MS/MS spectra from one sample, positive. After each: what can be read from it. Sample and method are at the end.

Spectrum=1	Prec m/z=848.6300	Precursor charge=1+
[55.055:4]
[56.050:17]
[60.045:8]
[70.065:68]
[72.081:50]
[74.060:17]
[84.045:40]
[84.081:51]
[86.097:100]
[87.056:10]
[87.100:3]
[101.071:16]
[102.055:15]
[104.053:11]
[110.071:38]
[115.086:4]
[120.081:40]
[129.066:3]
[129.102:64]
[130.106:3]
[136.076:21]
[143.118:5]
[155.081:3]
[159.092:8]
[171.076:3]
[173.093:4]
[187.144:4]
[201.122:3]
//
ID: By mass alone: 159.092 C10H11N2+, 136.076 C8H10NO+, 129.102 C6H13N2O+, 120.081 C8H10N+, 110.071 C5H8N3+, 102.055 C4H8NO2+, 101.071 C4H9N2O+, 87.056 C3H7N2O+, 86.097 C5H12N+, 84.081 C5H10N+, 84.045 C4H6NO+, 74.060 C3H8NO+, 72.081 C4H10N+, 70.065 C4H8N+, 60.045 C2H6NO+, 56.050 C3H6N+. Often a marker: 136.076 (tyrosine immonium), 120.081 (phenylalanine immonium), 110.071 (histidine immonium); isomers are possible. No formula scored well. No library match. RT 244 s.

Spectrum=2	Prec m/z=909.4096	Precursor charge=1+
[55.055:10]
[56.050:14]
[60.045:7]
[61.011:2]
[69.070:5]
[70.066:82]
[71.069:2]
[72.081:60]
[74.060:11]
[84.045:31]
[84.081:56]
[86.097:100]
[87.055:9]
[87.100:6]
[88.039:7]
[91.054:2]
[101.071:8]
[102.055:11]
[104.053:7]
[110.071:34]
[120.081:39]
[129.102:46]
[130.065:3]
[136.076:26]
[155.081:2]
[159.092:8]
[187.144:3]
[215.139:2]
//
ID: By mass alone: 159.092 C10H11N2+, 136.076 C8H10NO+, 129.102 C6H13N2O+, 120.081 C8H10N+, 110.071 C5H8N3+, 102.055 C4H8NO2+, 101.071 C4H9N2O+, 88.039 C3H6NO2+, 87.055 C3H7N2O+, 86.097 C5H12N+, 84.081 C5H10N+, 84.045 C4H6NO+, 74.060 C3H8NO+, 72.081 C4H10N+, 70.066 C4H8N+, 69.070 C5H9+, 60.045 C2H6NO+, 56.050 C3H6N+, 55.055 C4H7+. Often a marker: 136.076 (tyrosine immonium), 120.081 (phenylalanine immonium), 110.071 (histidine immonium); isomers are possible. No formula scored well. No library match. RT 270 s.

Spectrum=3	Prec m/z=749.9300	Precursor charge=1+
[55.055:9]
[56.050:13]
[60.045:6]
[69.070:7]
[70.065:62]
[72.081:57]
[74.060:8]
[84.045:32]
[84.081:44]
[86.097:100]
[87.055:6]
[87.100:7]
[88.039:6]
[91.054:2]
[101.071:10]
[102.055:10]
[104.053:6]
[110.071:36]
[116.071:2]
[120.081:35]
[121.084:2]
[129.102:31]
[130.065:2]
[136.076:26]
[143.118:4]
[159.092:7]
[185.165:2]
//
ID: By mass alone: 159.092 C10H11N2+, 136.076 C8H10NO+, 129.102 C6H13N2O+, 120.081 C8H10N+, 110.071 C5H8N3+, 102.055 C4H8NO2+, 101.071 C4H9N2O+, 88.039 C3H6NO2+, 87.055 C3H7N2O+, 86.097 C5H12N+, 84.081 C5H10N+, 84.045 C4H6NO+, 74.060 C3H8NO+, 72.081 C4H10N+, 70.065 C4H8N+, 69.070 C5H9+, 60.045 C2H6NO+, 56.050 C3H6N+, 55.055 C4H7+. Often a marker: 136.076 (tyrosine immonium), 120.081 (phenylalanine immonium), 110.071 (histidine immonium); isomers are possible. No formula scored well. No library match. RT 282 s.

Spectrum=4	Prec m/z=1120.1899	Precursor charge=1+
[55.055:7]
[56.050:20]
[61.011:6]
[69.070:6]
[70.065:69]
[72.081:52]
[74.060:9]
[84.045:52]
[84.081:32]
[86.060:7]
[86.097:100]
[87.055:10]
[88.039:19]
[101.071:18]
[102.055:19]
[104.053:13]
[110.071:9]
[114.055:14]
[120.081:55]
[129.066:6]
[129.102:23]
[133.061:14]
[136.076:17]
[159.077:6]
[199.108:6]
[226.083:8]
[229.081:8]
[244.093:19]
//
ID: By mass alone: 159.077 C6H11N2O3+, 136.076 C8H10NO+, 129.102 C6H13N2O+, 129.066 C5H9N2O2+, 120.081 C8H10N+, 114.055 C5H8NO2+, 110.071 C5H8N3+, 102.055 C4H8NO2+, 101.071 C4H9N2O+, 88.039 C3H6NO2+, 87.055 C3H7N2O+, 86.097 C5H12N+, 86.060 C4H8NO+, 84.081 C5H10N+, 84.045 C4H6NO+, 74.060 C3H8NO+, 72.081 C4H10N+, 70.065 C4H8N+, 69.070 C5H9+, 56.050 C3H6N+, 55.055 C4H7+. Often a marker: 136.076 (tyrosine immonium), 120.081 (phenylalanine immonium), 86.097 (leucine or isoleucine immonium); isomers are possible. No formula scored well. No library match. RT 284 s.

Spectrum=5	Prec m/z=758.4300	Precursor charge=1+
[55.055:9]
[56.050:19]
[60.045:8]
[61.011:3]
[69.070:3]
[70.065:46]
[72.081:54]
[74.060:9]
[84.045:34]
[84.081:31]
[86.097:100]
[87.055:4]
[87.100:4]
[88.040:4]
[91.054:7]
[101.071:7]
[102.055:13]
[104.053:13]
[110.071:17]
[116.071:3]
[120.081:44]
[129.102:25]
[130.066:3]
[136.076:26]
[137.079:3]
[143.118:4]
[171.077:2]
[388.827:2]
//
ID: By mass alone: 136.076 C8H10NO+, 129.102 C6H13N2O+, 120.081 C8H10N+, 110.071 C5H8N3+, 102.055 C4H8NO2+, 101.071 C4H9N2O+, 91.054 C7H7+, 86.097 C5H12N+, 84.081 C5H10N+, 84.045 C4H6NO+, 74.060 C3H8NO+, 72.081 C4H10N+, 70.065 C4H8N+, 60.045 C2H6NO+, 56.050 C3H6N+, 55.055 C4H7+. Often a marker: 136.076 (tyrosine immonium), 120.081 (phenylalanine immonium), 110.071 (histidine immonium); isomers are possible. No formula scored well. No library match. RT 308 s.

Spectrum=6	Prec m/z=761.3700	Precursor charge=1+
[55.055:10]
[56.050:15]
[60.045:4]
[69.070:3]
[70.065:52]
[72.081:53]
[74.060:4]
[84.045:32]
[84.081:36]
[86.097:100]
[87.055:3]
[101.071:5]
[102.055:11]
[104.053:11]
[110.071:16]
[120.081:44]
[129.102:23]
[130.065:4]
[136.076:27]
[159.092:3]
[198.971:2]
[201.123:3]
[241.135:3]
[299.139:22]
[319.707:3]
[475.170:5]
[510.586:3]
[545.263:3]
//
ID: By mass alone: 136.076 C8H10NO+, 120.081 C8H10N+, 110.071 C5H8N3+, 102.055 C4H8NO2+, 101.071 C4H9N2O+, 86.097 C5H12N+, 84.081 C5H10N+, 84.045 C4H6NO+, 72.081 C4H10N+, 70.065 C4H8N+, 56.050 C3H6N+, 55.055 C4H7+. Often a marker: 136.076 (tyrosine immonium), 120.081 (phenylalanine immonium), 110.071 (histidine immonium); isomers are possible. No formula scored well. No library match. RT 319 s.

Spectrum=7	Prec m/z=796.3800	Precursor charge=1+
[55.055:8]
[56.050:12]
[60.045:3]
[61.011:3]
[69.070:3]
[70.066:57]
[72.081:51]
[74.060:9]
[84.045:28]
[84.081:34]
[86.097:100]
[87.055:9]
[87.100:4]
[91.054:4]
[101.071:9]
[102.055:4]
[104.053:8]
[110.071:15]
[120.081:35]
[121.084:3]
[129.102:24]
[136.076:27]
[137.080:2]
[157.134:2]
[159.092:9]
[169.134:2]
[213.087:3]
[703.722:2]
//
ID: By mass alone: 159.092 C10H11N2+, 136.076 C8H10NO+, 129.102 C6H13N2O+, 120.081 C8H10N+, 110.071 C5H8N3+, 101.071 C4H9N2O+, 87.055 C3H7N2O+, 86.097 C5H12N+, 84.081 C5H10N+, 84.045 C4H6NO+, 74.060 C3H8NO+, 72.081 C4H10N+, 70.066 C4H8N+, 56.050 C3H6N+, 55.055 C4H7+. Often a marker: 136.076 (tyrosine immonium), 120.081 (phenylalanine immonium), 86.097 (leucine or isoleucine immonium); isomers are possible. No formula scored well. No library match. RT 320 s.

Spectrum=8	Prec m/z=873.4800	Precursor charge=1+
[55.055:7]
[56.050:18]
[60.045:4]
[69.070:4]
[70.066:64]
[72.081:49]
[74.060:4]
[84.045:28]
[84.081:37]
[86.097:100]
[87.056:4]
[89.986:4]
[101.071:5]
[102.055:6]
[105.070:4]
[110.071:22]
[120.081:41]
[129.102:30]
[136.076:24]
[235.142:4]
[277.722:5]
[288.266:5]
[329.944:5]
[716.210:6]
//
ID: By mass alone: 136.076 C8H10NO+, 129.102 C6H13N2O+, 120.081 C8H10N+, 110.071 C5H8N3+, 102.055 C4H8NO2+, 86.097 C5H12N+, 84.081 C5H10N+, 84.045 C4H6NO+, 72.081 C4H10N+, 70.066 C4H8N+, 56.050 C3H6N+, 55.055 C4H7+. Often a marker: 136.076 (tyrosine immonium), 120.081 (phenylalanine immonium), 110.071 (histidine immonium); isomers are possible. No formula scored well. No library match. RT 344 s.

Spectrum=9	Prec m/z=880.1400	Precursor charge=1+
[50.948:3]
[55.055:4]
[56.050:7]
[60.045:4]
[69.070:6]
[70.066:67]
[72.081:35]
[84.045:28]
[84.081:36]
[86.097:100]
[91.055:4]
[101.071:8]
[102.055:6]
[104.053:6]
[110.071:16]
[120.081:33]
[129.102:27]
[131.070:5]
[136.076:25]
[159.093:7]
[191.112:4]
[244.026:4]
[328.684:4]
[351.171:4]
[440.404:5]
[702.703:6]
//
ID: By mass alone: 136.076 C8H10NO+, 129.102 C6H13N2O+, 120.081 C8H10N+, 110.071 C5H8N3+, 102.055 C4H8NO2+, 101.071 C4H9N2O+, 86.097 C5H12N+, 84.081 C5H10N+, 84.045 C4H6NO+, 72.081 C4H10N+, 70.066 C4H8N+, 69.070 C5H9+, 56.050 C3H6N+. Often a marker: 136.076 (tyrosine immonium), 120.081 (phenylalanine immonium), 110.071 (histidine immonium); isomers are possible. No formula scored well. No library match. RT 350 s.

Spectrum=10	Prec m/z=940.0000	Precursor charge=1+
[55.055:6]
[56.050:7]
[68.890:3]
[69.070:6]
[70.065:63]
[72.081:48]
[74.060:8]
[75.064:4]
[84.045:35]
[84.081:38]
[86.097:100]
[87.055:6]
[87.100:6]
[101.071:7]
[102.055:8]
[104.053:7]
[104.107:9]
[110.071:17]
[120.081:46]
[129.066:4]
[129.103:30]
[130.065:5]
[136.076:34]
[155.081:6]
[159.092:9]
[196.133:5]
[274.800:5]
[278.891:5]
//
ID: By mass alone: 159.092 C10H11N2+, 155.081 C7H11N2O2+, 136.076 C8H10NO+, 129.103 C6H13N2O+, 120.081 C8H10N+, 110.071 C5H8N3+, 104.107 C5H14NO+, 102.055 C4H8NO2+, 101.071 C4H9N2O+, 87.055 C3H7N2O+, 86.097 C5H12N+, 84.081 C5H10N+, 84.045 C4H6NO+, 74.060 C3H8NO+, 72.081 C4H10N+, 70.065 C4H8N+, 69.070 C5H9+, 56.050 C3H6N+, 55.055 C4H7+. Often a marker: 136.076 (tyrosine immonium), 120.081 (phenylalanine immonium), 110.071 (histidine immonium); isomers are possible. No formula scored well. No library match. RT 351 s.

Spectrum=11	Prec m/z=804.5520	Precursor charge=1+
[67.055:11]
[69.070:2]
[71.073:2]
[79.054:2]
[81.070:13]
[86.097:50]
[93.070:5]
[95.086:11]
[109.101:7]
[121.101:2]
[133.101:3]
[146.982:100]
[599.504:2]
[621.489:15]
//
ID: A weak lead: PC 36:4, C44H80NO8P, [M+Na]+. RT 447 s.
Peak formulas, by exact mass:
- 67.055 C5H7+
- 81.070 C6H9+
- 86.097 C5H12N+
- 93.070 C7H9+
- 95.086 C7H11+
- 109.101 C8H13+
- 146.982 C2H5NaO4P+
- 621.489 C41H65O4+

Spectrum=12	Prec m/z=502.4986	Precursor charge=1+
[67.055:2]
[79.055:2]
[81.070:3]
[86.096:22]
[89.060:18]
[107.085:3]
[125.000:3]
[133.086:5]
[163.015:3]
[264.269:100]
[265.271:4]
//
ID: Probably Cer 34:1;O2, C34H67NO3, as [M+H-2H2O]+. RT 457 s.
Peak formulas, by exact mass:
- 86.096 C5H12N+
- 264.269 C18H34N+

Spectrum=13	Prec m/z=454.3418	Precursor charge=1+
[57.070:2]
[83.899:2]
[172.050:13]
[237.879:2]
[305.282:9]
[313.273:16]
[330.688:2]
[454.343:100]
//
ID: By mass alone: 172.050 C9H6N3O+, 57.070 C4H9+. No formula scored well. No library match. RT 507 s.

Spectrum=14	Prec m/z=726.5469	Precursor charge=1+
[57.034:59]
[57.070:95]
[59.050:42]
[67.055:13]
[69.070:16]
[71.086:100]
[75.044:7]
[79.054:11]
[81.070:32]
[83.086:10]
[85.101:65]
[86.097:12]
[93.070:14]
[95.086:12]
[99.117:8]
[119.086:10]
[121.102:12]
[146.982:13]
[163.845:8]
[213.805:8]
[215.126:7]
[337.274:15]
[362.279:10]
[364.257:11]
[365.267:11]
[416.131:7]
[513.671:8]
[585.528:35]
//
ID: A weak lead: PE O-36:4, C41H76NO7P, [M+H]+. RT 515 s.
Peak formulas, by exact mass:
- 57.034 C3H5O+
- 57.070 C4H9+
- 59.050 C3H7O+
- 67.055 C5H7+
- 69.070 C5H9+
- 71.086 C5H11+
- 75.044 C3H7O2+
- 79.054 C6H7+
- 81.070 C6H9+
- 83.086 C6H11+
- 85.101 C6H13+
- 86.097 C5H12N+
- 93.070 C7H9+
- 95.086 C7H11+
- 99.117 C7H15+
- 119.086 C9H11+
- 121.102 C9H13+
- 337.274 C21H37O3+

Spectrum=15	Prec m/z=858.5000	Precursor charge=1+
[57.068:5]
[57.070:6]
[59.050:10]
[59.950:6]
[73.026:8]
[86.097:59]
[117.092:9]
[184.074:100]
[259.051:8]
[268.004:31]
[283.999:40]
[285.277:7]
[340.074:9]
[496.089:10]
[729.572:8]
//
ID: By mass alone: 117.092 C6H13O2+, 86.097 C5H12N+, 59.050 C3H7O+, 57.070 C4H9+. No formula scored well. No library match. RT 538 s.

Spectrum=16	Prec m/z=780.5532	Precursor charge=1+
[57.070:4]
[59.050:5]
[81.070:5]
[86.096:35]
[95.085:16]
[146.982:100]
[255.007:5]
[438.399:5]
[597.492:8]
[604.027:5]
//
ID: Ion C42H80NNaO8P+, likely [M+Na]+ of C42H80NO8P; structure open. RT 608 s.
Peak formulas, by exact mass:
- 59.050 C3H7O+
- 81.070 C6H9+
- 86.096 C5H12N+
- 95.085 C7H11+
- 146.982 C2H5NaO4P+

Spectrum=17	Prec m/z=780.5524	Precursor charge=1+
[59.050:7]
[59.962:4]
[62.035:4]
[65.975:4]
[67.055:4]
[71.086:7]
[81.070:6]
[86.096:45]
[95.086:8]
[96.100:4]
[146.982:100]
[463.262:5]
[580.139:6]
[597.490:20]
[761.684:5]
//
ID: Ion C42H80NNaO8P+, likely [M+Na]+ of C42H80NO8P; structure open. RT 638 s.
Peak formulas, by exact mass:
- 59.050 C3H7O+
- 67.055 C5H7+
- 71.086 C5H11+
- 81.070 C6H9+
- 86.096 C5H12N+
- 95.086 C7H11+
- 146.982 C2H5NaO4P+
- 597.490 C39H65O4+

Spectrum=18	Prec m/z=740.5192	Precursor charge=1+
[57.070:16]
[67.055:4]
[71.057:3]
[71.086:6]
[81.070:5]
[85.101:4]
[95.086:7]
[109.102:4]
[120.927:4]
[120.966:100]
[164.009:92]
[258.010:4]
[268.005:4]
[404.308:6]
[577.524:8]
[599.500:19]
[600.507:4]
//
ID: Tentative composition C39H76NNaO8P+. RT 706 s.
Peak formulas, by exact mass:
- 57.070 C4H9+
- 67.055 C5H7+
- 71.086 C5H11+
- 81.070 C6H9+
- 95.086 C7H11+
- 109.102 C8H13+
- 164.009 C2H8NNaO4P+
- 599.500 C37H68NaO4+

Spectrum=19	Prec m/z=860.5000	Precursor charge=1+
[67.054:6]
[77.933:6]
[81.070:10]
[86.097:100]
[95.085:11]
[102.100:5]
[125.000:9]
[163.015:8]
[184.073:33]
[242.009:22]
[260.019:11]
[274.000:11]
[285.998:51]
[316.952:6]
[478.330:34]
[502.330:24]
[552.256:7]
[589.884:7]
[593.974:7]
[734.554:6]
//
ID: By mass alone: 95.085 C7H11+, 86.097 C5H12N+, 81.070 C6H9+, 67.054 C5H7+. No formula scored well. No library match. RT 709 s.

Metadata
Organism: Mus musculus
MS platform: Q Exactive
Sample: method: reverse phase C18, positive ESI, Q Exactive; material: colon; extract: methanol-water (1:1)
Project: ABX 3D Mouse Plates 1-16
